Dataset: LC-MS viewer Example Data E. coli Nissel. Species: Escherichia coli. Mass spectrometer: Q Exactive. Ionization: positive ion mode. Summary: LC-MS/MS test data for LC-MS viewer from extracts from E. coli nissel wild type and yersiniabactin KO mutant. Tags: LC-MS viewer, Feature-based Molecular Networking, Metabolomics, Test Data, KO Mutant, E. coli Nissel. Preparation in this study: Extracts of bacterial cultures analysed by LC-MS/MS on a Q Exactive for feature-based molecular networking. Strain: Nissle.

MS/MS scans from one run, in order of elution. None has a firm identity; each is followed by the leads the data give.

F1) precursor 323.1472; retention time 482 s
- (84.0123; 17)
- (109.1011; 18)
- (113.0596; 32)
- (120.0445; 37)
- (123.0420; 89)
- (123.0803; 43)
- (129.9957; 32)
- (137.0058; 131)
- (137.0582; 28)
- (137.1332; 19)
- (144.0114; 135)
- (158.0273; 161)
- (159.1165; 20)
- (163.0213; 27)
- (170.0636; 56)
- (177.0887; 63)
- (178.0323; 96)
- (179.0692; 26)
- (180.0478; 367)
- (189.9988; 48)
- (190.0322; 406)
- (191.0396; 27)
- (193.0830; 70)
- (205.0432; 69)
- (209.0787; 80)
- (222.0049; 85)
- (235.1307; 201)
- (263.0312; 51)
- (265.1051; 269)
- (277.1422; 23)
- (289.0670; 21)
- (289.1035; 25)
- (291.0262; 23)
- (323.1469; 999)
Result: Composition C15H24NaO6+; not identified further. A better scan would help confirm this.

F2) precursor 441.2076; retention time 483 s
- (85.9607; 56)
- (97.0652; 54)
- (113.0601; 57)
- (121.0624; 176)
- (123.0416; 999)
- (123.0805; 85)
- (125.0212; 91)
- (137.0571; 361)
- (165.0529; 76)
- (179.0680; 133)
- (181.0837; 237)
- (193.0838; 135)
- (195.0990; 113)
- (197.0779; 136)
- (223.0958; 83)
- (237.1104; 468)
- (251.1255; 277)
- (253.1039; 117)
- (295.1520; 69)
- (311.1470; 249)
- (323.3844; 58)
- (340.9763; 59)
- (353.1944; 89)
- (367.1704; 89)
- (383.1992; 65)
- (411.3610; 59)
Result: Likely formula C20H34O9 ([M+Na]+, ion C20H34NaO9+).
Peak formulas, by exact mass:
  97.0652 = C6H9O+
  113.0601 = C6H9O2+
  121.0624 = C6H10NaO+
  123.0416 = C5H8NaO2+
  123.0805 = C8H11O+
  125.0212 = C4H6NaO3+
  137.0571 = C6H10NaO2+
  165.0529 = C7H10NaO3+
  179.0680 = C8H12NaO3+
  181.0837 = C8H14NaO3+
  193.0838 = C9H14NaO3+
  195.0990 = C9H16NaO3+
  197.0779 = C8H14NaO4+
  223.0958 = C12H15O4+
  237.1104 = C11H18NaO4+
  251.1255 = C12H20NaO4+
  253.1039 = C11H18NaO5+
  295.1520 = C14H24NaO5+
  311.1470 = C14H24NaO6+

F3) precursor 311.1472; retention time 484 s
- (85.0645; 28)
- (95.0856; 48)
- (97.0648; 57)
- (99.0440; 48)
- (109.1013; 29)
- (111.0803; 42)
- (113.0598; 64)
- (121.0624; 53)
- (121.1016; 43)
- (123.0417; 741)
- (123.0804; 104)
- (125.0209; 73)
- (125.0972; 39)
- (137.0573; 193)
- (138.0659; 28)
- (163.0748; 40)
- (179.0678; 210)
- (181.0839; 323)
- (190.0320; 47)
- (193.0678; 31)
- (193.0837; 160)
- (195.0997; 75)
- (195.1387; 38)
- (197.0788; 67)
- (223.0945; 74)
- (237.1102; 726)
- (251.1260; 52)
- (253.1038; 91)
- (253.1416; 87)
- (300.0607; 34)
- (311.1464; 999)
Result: Likely formula C14H24O6 ([M+Na]+, ion C14H24NaO6+).
Peak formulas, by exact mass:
  95.0856 = C7H11+
  97.0648 = C6H9O+
  99.0440 = C5H7O2+
  111.0803 = C7H11O+
  113.0598 = C6H9O2+
  121.0624 = C6H10NaO+
  121.1016 = C9H13+
  123.0417 = C5H8NaO2+
  123.0804 = C8H11O+
  125.0209 = C4H6NaO3+
  137.0573 = C6H10NaO2+
  163.0748 = C10H11O2+
  179.0678 = C8H12NaO3+
  181.0839 = C8H14NaO3+
  193.0837 = C9H14NaO3+
  195.0997 = C9H16NaO3+
  195.1387 = C12H19O2+
  197.0788 = C8H14NaO4+
  223.0945 = C10H16NaO4+
  237.1102 = C11H18NaO4+
  251.1260 = C12H20NaO4+
  253.1038 = C11H18NaO5+
  253.1416 = C12H22NaO4+
  311.1464 = C14H24NaO6+ precursor

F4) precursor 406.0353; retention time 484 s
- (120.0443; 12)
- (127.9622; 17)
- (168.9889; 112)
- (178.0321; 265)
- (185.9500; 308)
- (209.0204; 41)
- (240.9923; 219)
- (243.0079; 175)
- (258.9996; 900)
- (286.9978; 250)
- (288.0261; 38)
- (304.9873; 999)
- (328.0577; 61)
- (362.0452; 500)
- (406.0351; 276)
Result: Likely formula C17H15N3O3S3 ([M+H]+, ion C17H16N3O3S3+).
Candidates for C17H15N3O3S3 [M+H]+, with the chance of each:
  CC1(C(=O)O)CSC(c2csc(C3CSC(c4ccccc4O)=N3)n2)=N1 (in silico): 0.22
  something else: 0.78
Peak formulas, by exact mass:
  168.9889 = C6H5N2S2+
  178.0321 = C9H8NOS+
  209.0204 = C9H9N2S2+
  240.9923 = C9H9N2S3+
  243.0079 = C9H11N2S3+
  258.9996 = C12H7N2OS2+
  286.9978 = C10H11N2O2S3+
  304.9873 = C13H9N2OS3+
  328.0577 = C16H14N3OS2+
  362.0452 = C16H16N3OS3+
  406.0351 = C17H16N3O3S3+ precursor

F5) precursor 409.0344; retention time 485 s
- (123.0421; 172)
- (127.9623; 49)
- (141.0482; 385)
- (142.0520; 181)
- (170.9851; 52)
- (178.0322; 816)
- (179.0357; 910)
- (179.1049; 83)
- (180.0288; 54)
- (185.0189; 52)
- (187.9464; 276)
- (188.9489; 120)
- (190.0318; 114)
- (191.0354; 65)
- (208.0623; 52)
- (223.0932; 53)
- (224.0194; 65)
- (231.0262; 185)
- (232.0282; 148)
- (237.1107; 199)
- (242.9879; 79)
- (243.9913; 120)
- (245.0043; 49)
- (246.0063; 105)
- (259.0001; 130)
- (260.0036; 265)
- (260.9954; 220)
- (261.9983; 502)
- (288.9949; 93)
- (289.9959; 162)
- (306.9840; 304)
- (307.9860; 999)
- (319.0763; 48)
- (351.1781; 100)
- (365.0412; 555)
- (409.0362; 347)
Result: Likely iron adduct ion: FeC9H23NO11S+.

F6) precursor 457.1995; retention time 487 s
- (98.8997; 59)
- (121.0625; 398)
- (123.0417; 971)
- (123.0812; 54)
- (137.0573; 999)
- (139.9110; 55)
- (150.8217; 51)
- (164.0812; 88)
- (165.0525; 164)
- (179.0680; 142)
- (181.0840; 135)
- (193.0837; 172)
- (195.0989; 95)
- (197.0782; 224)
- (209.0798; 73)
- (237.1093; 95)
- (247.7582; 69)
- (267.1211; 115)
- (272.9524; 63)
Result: Small ions: 123.0812 C8H11O+. Candidate ion formulas, none certain: C27H30NaO5+ (score 0.14, explains 80%). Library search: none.

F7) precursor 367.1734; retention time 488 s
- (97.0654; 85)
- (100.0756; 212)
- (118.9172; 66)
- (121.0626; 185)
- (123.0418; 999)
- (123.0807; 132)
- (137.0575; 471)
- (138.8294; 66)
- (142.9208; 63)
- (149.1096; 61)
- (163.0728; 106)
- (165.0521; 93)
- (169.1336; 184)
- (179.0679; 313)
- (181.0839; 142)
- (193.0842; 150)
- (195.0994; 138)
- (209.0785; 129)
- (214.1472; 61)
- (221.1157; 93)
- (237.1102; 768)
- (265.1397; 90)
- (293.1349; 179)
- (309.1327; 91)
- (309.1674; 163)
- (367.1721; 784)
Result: Likely formula C17H28O7 ([M+Na]+, ion C17H28NaO7+).
Peak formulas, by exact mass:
  97.0654 = C6H9O+
  121.0626 = C6H10NaO+
  123.0418 = C5H8NaO2+
  123.0807 = C8H11O+
  137.0575 = C6H10NaO2+
  163.0728 = C8H12NaO2+
  165.0521 = C7H10NaO3+
  179.0679 = C8H12NaO3+
  181.0839 = C8H14NaO3+
  193.0842 = C9H14NaO3+
  195.0994 = C9H16NaO3+
  209.0785 = C9H14NaO4+
  221.1157 = C11H18NaO3+
  237.1102 = C11H18NaO4+
  293.1349 = C14H22NaO5+
  309.1674 = C15H26NaO5+
  367.1721 = C17H28NaO7+ precursor

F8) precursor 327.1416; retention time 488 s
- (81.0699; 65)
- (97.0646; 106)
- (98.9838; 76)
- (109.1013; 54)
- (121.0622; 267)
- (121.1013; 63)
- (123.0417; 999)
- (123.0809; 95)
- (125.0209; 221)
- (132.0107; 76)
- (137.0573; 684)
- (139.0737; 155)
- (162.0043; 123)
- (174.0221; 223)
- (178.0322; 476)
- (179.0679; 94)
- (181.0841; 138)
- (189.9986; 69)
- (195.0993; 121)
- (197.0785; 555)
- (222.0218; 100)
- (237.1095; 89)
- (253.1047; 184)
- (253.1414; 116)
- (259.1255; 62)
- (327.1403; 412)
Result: Likely formula C14H24O7 ([M+Na]+, ion C14H24NaO7+). A better scan would help confirm this.
Peak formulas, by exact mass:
  81.0699 = C6H9+
  97.0646 = C6H9O+
  109.1013 = C8H13+
  121.0622 = C6H10NaO+
  121.1013 = C9H13+
  123.0417 = C5H8NaO2+
  123.0809 = C8H11O+
  125.0209 = C4H6NaO3+
  137.0573 = C6H10NaO2+
  139.0737 = C6H12NaO2+
  179.0679 = C8H12NaO3+
  181.0841 = C8H14NaO3+
  195.0993 = C9H16NaO3+
  197.0785 = C8H14NaO4+
  237.1095 = C11H18NaO4+
  253.1047 = C11H18NaO5+
  253.1414 = C12H22NaO4+
  327.1403 = C14H24NaO7+ precursor
